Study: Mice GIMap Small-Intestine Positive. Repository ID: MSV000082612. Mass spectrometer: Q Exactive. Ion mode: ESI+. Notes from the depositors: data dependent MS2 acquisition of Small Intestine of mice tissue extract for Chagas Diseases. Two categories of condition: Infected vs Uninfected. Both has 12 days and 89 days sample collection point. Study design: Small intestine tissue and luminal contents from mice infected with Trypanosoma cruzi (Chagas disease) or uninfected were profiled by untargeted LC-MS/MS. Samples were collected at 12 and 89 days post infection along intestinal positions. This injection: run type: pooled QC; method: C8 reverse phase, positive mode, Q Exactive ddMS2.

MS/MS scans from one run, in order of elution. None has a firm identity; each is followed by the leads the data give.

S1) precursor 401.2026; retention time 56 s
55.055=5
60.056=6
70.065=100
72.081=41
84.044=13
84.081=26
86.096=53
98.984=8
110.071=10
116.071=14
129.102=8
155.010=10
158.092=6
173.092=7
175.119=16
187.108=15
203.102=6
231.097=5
Ion formula probably C17H29N4O7+. Another ion of the same compound would help confirm this.
Assigned peaks: 55.055 = C4H7+; 70.065 = C4H8N+; 72.081 = C4H10N+; 84.044 = C4H6NO+; 84.081 = C5H10N+; 86.096 = C5H12N+; 110.071 = C5H8N3+; 116.071 = C5H10NO2+; 129.102 = C6H13N2O+; 158.092 = C6H12N3O2+; 173.092 = C7H13N2O3+; 175.119 = C6H15N4O2+; 187.108 = C8H15N2O3+; 203.102 = C8H15N2O4+ loss of C9H14N2O3; 231.097 = C9H15N2O5+ loss of C8H14N2O2

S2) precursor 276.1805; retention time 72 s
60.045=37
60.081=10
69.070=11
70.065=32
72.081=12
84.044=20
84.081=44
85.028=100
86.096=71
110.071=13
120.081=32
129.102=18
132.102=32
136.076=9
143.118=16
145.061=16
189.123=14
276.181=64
A weak lead: CAR 6:0;O, C13H25NO5, [M+H]+.
Assigned peaks: 60.045 = C2H6NO+; 60.081 = C3H10N+; 69.070 = C5H9+; 70.065 = C4H8N+; 72.081 = C4H10N+; 84.044 = C4H6NO+ loss of C9H20O4; 84.081 = C5H10N+ loss of C8H16O5; 85.028 = C4H5O2+ loss of C9H21NO3; 86.096 = C5H12N+ loss of C8H14O5; 120.081 = C8H10N+ loss of C5H16O5; 132.102 = C6H14NO2+ loss of C7H12O3; 136.076 = C8H10NO+ loss of C5H16O4; 276.181 = precursor

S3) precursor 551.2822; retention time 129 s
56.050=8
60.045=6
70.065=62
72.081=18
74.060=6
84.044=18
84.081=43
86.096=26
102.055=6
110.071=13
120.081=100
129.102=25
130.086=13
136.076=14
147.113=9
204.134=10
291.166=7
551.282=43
Ion formula probably C25H39N6O8+. The call may need more than this one scan.
Assigned peaks: 56.050 = C3H6N+; 60.045 = C2H6NO+; 70.065 = C4H8N+; 72.081 = C4H10N+; 74.060 = C3H8NO+; 84.044 = C4H6NO+; 84.081 = C5H10N+; 86.096 = C5H12N+; 102.055 = C4H8NO2+; 110.071 = C5H8N3+; 120.081 = C8H10N+; 129.102 = C6H13N2O+; 130.086 = C6H12NO2+; 136.076 = C8H10NO+; 147.113 = C6H15N2O2+; 204.134 = C8H18N3O3+; 291.166 = C11H23N4O5+; 551.282 = precursor

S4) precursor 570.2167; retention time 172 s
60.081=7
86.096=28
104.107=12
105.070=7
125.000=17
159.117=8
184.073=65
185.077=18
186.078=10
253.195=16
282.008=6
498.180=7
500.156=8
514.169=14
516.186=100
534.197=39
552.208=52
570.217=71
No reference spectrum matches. No formula scored well. Neutral losses: H2O to 552.208, 2 H2O to 534.197, 3 H2O to 516.186. Small ions: 159.117 C12H15+, 105.070 C8H9+, 104.107 C5H14NO+, 86.096 C5H12N+, 60.081 C3H10N+.

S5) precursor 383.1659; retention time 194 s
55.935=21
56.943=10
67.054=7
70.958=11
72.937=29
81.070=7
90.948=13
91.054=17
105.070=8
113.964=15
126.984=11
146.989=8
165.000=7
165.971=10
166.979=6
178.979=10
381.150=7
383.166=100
Ion formula probably C14H27N2O10+. Another ion of the same compound would help confirm this. Much of the strong signal is not assigned to this ion.

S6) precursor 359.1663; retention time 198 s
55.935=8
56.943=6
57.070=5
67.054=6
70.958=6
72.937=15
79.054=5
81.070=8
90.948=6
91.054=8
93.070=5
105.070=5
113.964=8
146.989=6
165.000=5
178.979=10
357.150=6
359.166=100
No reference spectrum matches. No formula scored well. Small ions: 105.070 C8H9+, 93.070 C7H9+, 91.054 C7H7+, 81.070 C6H9+, 79.054 C6H7+, 67.054 C5H7+, 57.070 C4H9+. Possible markers: 91.054 (benzyl or tropylium).

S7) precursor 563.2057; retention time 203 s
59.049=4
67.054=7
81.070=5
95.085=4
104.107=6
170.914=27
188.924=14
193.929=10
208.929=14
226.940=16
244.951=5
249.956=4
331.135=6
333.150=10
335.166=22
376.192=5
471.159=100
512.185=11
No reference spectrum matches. No formula scored well. Small ions: 104.107 C5H14NO+, 81.070 C6H9+, 67.054 C5H7+.

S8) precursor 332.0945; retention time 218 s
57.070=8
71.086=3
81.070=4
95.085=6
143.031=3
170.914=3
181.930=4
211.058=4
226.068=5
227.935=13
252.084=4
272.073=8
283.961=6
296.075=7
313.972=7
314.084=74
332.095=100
Tentatively CC(=O)NC1CC(O)(C(=O)O)OC(C(O)C(O)CO)C1O or a related isomer (C11H19NO9, [M+Na]+). Likely class: Organooxygen compounds.
Assigned peaks: 57.070 = C4H9+; 71.086 = C5H11+; 81.070 = C6H9+; 95.085 = C7H11+; 143.031 = C4H8NaO4+ loss of C7H11NO5; 211.058 = C8H12NaO5+ loss of C3H7NO4; 226.068 = C8H13NNaO5+ loss of C3H6O4; 252.084 = C10H15NNaO5+ loss of CH4O4; 272.073 = C9H15NNaO7+ loss of C2H4O2; 314.084 = C11H17NNaO8+ loss of H2O; 332.095 = precursor
Possible structures for C11H19NO9 [M+Na]+ (probability): N-acetylneuraminate, CC(=O)NC1C(O)CC(O)(C(=O)O)OC1C(O)C(O)CO 0.30; CC(=O)NC(O)(CC(=O)C(=O)O)CC(O)C(O)C(O)CO 0.13; CC(=O)N(O)C1C(O)CC(O)(C(=O)O)OC1CC(O)CO 0.08; CC(=O)NC1CC(O)(C(=O)O)OC(C(O)C(O)CO)C1O 0.05; something else 0.44

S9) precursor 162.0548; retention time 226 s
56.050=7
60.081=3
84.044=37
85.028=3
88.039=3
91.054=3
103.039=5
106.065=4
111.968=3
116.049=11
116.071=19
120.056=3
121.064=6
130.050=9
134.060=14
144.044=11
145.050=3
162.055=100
Ion C9H8NO2+, likely [M+H]+ of C9H7NO2; structure open.

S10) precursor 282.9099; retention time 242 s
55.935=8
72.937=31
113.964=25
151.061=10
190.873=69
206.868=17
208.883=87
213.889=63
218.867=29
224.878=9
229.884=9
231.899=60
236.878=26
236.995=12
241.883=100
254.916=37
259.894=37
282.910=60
Reads as inorganic or metal-containing ion.

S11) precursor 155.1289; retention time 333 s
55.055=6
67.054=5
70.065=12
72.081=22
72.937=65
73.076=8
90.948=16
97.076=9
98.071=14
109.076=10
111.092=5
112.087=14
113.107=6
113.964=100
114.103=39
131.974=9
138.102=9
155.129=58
The ion is C7H15N4+.

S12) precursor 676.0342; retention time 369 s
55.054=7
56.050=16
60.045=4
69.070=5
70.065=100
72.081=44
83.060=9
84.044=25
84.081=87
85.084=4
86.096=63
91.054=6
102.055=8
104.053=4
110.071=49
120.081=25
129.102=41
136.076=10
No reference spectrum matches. No formula scored well. Small ions: 136.076 C8H10NO+, 129.102 C6H13N2O+, 120.081 C8H10N+, 110.071 C5H8N3+, 102.055 C4H8NO2+, 91.054 C7H7+, 86.096 C5H12N+, 84.081 C5H10N+, 84.044 C4H6NO+, 83.060 C4H7N2+, 72.081 C4H10N+, 70.065 C4H8N+, 69.070 C5H9+, 56.050 C3H6N+, 55.054 C4H7+. Possible markers: 120.081 (phenylalanine immonium), 110.071 (histidine immonium), 86.096 (leucine or isoleucine immonium).

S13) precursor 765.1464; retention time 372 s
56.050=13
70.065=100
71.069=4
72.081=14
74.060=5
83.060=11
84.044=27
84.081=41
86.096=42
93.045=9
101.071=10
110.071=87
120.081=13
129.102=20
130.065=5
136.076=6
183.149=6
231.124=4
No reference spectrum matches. No formula scored well. Small ions: 136.076 C8H10NO+, 129.102 C6H13N2O+, 120.081 C8H10N+, 110.071 C5H8N3+, 101.071 C4H9N2O+, 93.045 C5H5N2+, 86.096 C5H12N+, 84.081 C5H10N+, 84.044 C4H6NO+, 83.060 C4H7N2+, 72.081 C4H10N+, 70.065 C4H8N+, 56.050 C3H6N+. Possible markers: 110.071 (histidine immonium), 86.096 (leucine or isoleucine immonium), 84.081 (lysine or pipecolate immonium).

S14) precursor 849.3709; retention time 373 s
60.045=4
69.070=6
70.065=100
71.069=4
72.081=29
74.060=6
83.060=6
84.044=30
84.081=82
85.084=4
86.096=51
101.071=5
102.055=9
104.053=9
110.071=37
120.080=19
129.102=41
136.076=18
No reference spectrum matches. No formula scored well. Small ions: 136.076 C8H10NO+, 129.102 C6H13N2O+, 120.080 C8H10N+, 110.071 C5H8N3+, 102.055 C4H8NO2+, 101.071 C4H9N2O+, 86.096 C5H12N+, 84.081 C5H10N+, 84.044 C4H6NO+, 83.060 C4H7N2+, 74.060 C3H8NO+, 72.081 C4H10N+, 70.065 C4H8N+, 69.070 C5H9+. Possible markers: 136.076 (tyrosine immonium), 120.080 (phenylalanine immonium), 110.071 (histidine immonium).

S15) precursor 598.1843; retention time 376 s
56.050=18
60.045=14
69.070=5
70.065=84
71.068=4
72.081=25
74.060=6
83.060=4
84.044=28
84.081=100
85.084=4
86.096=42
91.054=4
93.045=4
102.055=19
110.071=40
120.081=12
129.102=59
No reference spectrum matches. Candidate ion formulas, none certain: C21H28N9O12+ (95% of fragment height). Small ions: 129.102 C6H13N2O+, 120.081 C8H10N+, 110.071 C5H8N3+, 102.055 C4H8NO2+, 86.096 C5H12N+, 84.081 C5H10N+, 84.044 C4H6NO+, 74.060 C3H8NO+, 72.081 C4H10N+, 70.065 C4H8N+, 60.045 C2H6NO+, 56.050 C3H6N+. Possible markers: 110.071 (histidine immonium), 86.096 (leucine or isoleucine immonium), 84.081 (lysine or pipecolate immonium).

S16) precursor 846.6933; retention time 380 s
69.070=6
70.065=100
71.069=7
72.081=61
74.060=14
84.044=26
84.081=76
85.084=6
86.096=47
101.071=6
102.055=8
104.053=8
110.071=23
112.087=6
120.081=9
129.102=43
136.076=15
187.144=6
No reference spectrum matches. No formula scored well. Small ions: 136.076 C8H10NO+, 129.102 C6H13N2O+, 120.081 C8H10N+, 112.087 C5H10N3+, 110.071 C5H8N3+, 102.055 C4H8NO2+, 101.071 C4H9N2O+, 86.096 C5H12N+, 84.081 C5H10N+, 84.044 C4H6NO+, 74.060 C3H8NO+, 72.081 C4H10N+, 70.065 C4H8N+, 69.070 C5H9+. Possible markers: 110.071 (histidine immonium), 86.096 (leucine or isoleucine immonium), 84.081 (lysine or pipecolate immonium).
